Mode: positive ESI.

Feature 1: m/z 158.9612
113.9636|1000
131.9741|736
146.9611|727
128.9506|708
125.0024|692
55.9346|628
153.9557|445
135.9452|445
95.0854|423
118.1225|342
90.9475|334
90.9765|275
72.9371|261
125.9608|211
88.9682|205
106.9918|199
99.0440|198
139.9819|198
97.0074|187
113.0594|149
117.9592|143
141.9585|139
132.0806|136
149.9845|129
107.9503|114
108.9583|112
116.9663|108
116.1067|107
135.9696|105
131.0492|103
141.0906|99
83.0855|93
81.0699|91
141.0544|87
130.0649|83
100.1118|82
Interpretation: Likely inorganic or metal-containing ion. Estimated probability 0.80. It comes off at 2.1 min.

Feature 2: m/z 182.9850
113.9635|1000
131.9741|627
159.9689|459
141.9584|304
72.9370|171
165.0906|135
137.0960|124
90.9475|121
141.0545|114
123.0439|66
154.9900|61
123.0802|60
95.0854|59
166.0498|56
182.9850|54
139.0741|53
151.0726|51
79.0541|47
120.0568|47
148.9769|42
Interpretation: Likely iron adduct ion: FeC5H7N2O2+. This scan alone may not settle the call. Estimated probability 0.92. It comes off at 2.2 min.

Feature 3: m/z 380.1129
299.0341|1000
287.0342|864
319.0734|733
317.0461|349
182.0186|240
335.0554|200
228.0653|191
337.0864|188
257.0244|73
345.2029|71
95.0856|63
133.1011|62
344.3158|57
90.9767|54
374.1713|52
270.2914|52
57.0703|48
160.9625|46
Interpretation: Losses from the precursor: C2H7N to 335.0554. By mass alone: 133.1011 C10H13+, 95.0856 C7H11+. It comes off at 2.1 min.

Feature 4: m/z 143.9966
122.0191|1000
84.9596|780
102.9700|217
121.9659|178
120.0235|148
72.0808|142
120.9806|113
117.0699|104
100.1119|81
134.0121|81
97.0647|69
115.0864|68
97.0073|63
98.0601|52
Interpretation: Not annotated. It comes off at 2.2 min.

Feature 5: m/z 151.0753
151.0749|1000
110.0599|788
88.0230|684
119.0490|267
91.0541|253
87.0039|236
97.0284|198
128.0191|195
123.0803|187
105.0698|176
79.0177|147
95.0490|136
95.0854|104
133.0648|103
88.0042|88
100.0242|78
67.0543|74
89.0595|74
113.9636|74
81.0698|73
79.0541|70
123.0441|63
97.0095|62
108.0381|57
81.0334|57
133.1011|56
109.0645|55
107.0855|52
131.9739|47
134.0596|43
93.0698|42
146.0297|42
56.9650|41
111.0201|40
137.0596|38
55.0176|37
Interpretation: Composition C9H11O2+; not identified further. It comes off at 2.2 min.

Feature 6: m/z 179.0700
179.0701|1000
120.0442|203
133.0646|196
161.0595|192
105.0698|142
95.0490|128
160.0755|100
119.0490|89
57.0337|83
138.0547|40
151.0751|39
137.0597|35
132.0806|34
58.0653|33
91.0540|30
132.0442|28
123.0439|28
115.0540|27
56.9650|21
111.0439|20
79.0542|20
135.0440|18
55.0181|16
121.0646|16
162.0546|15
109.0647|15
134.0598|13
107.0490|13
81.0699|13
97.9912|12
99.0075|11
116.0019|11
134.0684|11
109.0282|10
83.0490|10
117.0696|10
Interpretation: Likely formula C10H10O3 ([M+H]+, ion C10H11O3+). Estimated probability 0.86. It comes off at 2.1 min.
Fragment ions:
  179.0701 precursor
  161.0595 C10H9O2+ (loss of H2O)
  151.0751 C9H11O2+ (loss of CO)
  137.0597 C8H9O2+ (loss of C2H2O)
  135.0440 C8H7O2+ (loss of C2H4O)
  133.0646 C9H9O+ (loss of CH2O2)
  123.0439 C7H7O2+ (loss of C3H4O)
  121.0646 C8H9O+ (loss of C2H2O2)
  119.0490 C8H7O+ (loss of C2H4O2)
  117.0696 C9H9+ (loss of CH2O3)
  115.0540 C9H7+ (loss of CH2O2 + H2O)
  111.0439 C6H7O2+ (loss of C4H4O)
  109.0647 C7H9O+ (loss of C3H2O2)
  109.0282 C6H5O2+ (loss of C4H6O)
  107.0490 C7H7O+ (loss of C3H4O2)
  105.0698 C8H9+ (loss of C2H2O3)
  99.0075 C4H3O3+ (loss of C6H8)
  95.0490 C6H7O+ (loss of C4H4O2)
  91.0540 C7H7+ (loss of C3H4O3)
  83.0490 C5H7O+ (loss of C5H4O2)
  81.0699 C6H9+ (loss of C4H2O3)
  79.0542 C6H7+
  57.0337 C3H5O+
  55.0181 C3H3O+

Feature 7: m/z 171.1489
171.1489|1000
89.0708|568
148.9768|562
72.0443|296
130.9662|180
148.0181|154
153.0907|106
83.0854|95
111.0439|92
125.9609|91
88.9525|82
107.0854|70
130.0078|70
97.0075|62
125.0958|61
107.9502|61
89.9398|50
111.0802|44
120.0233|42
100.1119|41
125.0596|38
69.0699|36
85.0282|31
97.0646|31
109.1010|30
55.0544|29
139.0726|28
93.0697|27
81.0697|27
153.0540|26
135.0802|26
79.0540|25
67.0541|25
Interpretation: Tentatively 3-Cyclohexyl-1,1-dimethylurea, CN(C)C(=O)NC1CCCCC1 (C9H18N2O, [M+H]+). It comes off at 2.1 min.

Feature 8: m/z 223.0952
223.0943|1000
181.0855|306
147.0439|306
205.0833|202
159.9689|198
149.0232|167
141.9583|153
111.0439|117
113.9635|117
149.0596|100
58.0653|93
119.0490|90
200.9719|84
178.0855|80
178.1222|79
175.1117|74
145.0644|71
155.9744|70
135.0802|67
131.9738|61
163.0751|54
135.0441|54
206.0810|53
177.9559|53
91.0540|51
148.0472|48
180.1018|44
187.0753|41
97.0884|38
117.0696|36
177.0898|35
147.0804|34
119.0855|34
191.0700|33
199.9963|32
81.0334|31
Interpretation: Losses from the precursor: 2 H2O to 187.0753, C2H2O to 181.0855, C2H4O2 to 163.0751, C5H8O4 to 91.0540. By mass alone: 135.0802 C9H11O+, 119.0855 C9H11+, 117.0696 C9H9+, 111.0439 C6H7O2+, 91.0540 C7H7+, 81.0334 C5H5O+, 58.0653 C3H8N+. Possible markers: 91.0540 (benzyl or tropylium). It comes off at 2.2 min.

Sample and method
Organism or sample type: Alternaria
Mass spectrometer: Q Exactive
Study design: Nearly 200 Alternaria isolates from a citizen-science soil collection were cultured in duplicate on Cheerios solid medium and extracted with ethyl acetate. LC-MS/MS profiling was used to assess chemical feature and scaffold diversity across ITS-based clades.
Extract: ethyl acetate
Method: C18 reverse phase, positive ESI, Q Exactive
Material: fungal culture extract
Time: 3 weeks
Study: Chemical and Genetic Fungal Diversity
Keywords: LCMS, ALTERNARIA
MassIVE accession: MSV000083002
